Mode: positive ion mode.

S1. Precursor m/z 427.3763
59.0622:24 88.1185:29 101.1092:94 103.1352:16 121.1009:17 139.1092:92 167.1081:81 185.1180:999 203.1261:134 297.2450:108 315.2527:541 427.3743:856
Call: Ranked ion formulas (unconfirmed): C26H51O4+, score 0.68. Top candidate: [M+H]+ of C26H50O4. If C26H51O4+: fragments: 315.2527 C18H35O4+, 297.2450 C18H33O3+, 185.1180 C10H17O3+, 167.1081 C10H15O2+. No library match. tR 5.7 min.

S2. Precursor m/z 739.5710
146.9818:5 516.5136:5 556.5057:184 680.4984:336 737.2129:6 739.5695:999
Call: Ion C40H81N2NaO6P+, likely [M+Na]+ of C40H81N2O6P; structure open. Likely class: Sphingolipids. tR 6.1 min.
Fragment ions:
m/z 680.4984 C37H72NNaO6P+ (C3H9N lost)
m/z 739.5695 precursor

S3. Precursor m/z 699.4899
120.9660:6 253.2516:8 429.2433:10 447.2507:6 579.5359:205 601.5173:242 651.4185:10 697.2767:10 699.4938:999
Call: Losses from the precursor: H3PO4 to 601.5173. Ranked ion formulas (unconfirmed): C37H73NaO8P+, score 0.34; C39H72O8P+, score 0.09. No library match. tR 6.7 min.

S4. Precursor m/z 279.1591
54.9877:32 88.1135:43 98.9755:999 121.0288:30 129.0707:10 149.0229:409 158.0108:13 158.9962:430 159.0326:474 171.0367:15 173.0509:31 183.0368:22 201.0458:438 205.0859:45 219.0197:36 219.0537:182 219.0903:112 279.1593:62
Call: Ion formula probably C16H23O4+. Possibly formed in the source. Much of the strong signal is not assigned to this ion. tR 7.4 min.

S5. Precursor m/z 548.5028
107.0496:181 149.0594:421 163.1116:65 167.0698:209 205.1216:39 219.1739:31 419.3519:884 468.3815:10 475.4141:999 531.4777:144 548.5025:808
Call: [M+NH4]+ of C35H62O3; probably Irganox 1076, CCCCCCCCCCCCCCCCCCOC(=O)CCc1cc(C(C)(C)C)c(O)c(C(C)(C)C)c1 or a near isomer. Likely class: Fatty Acyls. tR 8.3 min.
Chance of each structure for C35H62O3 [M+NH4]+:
Irganox 1076, CCCCCCCCCCCCCCCCCCOC(=O)CCc1cc(C(C)(C)C)c(O)c(C(C)(C)C)c1, p=39%
octadecyl 3-(2,3-ditert-butyl-4-hydroxyphenyl)propanoate, CCCCCCCCCCCCCCCCCCOC(=O)CCc1ccc(O)c(C(C)(C)C)c1C(C)(C)C, p=3%
other, p=58%
Fragment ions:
m/z 107.0496 C7H7O+
m/z 149.0594 C9H9O2+
m/z 163.1116 C11H15O+
m/z 167.0698 C9H11O3+
m/z 419.3519 C27H47O3+ (C8H19N lost)
m/z 475.4141 C31H55O3+ (C4H11N lost)
m/z 531.4777 C35H63O3+ (NH3 lost)
m/z 548.5025 precursor

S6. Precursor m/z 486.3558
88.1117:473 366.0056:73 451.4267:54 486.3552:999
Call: Ion formula probably C28H49NNaO4+. Likely class: Steroids and steroid derivatives. This ion alone may not settle the call. tR 9.5 min.
Fragment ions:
m/z 88.1117 C5H14N+
m/z 486.3552 precursor

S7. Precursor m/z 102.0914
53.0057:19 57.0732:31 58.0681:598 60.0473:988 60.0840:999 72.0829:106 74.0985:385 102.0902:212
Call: Ion formula probably C5H12NO+. tR 15.7 min.

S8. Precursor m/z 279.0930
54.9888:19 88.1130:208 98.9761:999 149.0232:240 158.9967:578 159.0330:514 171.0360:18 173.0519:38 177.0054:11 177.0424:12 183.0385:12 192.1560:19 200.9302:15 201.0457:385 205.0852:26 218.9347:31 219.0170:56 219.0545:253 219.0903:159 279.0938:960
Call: Ion formula C18H16OP+; adduct and structure open. Much of the strong signal is not assigned to this ion. tR 17.8 min.

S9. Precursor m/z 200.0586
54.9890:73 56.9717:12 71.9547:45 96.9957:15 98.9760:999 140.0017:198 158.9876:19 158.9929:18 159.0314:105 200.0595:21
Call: Reads as calcium adduct ion (CaC7H14NO3+). tR 18.0 min.

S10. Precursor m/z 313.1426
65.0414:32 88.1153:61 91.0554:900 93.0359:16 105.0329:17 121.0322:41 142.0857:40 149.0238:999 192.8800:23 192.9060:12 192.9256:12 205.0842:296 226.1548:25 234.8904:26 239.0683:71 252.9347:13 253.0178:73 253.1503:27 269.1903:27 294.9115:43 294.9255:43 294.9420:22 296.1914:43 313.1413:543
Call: [M+H]+ of C19H20O4; probably Benzyl butyl phthalate, CCCCOC(=O)c1ccccc1C(=O)OCc1ccccc1 or a near isomer. Likely class: Benzene and substituted derivatives. This scan alone may not settle the call. tR 18.0 min.
Chance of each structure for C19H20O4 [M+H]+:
Benzyl butyl phthalate, CCCCOC(=O)c1ccccc1C(=O)OCc1ccccc1, p=80%
other, p=20%
Fragment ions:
m/z 91.0554 C7H7+
m/z 149.0238 C8H5O3+ (C11H16O lost)
m/z 313.1413 precursor

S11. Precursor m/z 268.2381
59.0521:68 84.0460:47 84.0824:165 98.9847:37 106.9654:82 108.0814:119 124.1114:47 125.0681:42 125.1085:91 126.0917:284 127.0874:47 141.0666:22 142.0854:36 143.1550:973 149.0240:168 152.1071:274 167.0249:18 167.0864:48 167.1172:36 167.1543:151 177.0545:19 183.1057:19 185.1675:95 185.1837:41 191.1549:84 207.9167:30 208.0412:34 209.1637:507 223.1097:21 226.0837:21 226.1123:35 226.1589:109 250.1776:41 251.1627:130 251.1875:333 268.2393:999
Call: Losses from the precursor: C3H9N to 209.1637. Small ions: 167.1543 C10H19N2+, 143.1550 C8H19N2+, 125.1085 C7H13N2+, 108.0814 C7H10N+. No confident formula. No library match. tR 18.3 min.

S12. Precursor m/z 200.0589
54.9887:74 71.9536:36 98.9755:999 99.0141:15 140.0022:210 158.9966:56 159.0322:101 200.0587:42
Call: Reads as calcium adduct ion (CaC7H14NO3+). tR 18.3 min.

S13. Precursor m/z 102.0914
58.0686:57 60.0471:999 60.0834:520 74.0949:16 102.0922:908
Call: Ion formula probably C5H12NO+. tR 18.4 min.

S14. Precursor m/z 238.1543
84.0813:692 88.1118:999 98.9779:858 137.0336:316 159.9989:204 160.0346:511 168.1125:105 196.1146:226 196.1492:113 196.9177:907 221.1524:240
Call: Small ions: 88.1118 C5H14N+, 84.0813 C5H10N+. No confident formula. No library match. tR 18.4 min.

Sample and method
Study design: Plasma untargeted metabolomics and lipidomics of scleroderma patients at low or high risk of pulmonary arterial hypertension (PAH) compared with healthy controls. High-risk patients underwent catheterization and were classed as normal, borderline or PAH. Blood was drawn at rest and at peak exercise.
This injection: run type: standard; material: lipid standards; method: reversed-phase LC-MS, positive mode, QTOF
Dataset: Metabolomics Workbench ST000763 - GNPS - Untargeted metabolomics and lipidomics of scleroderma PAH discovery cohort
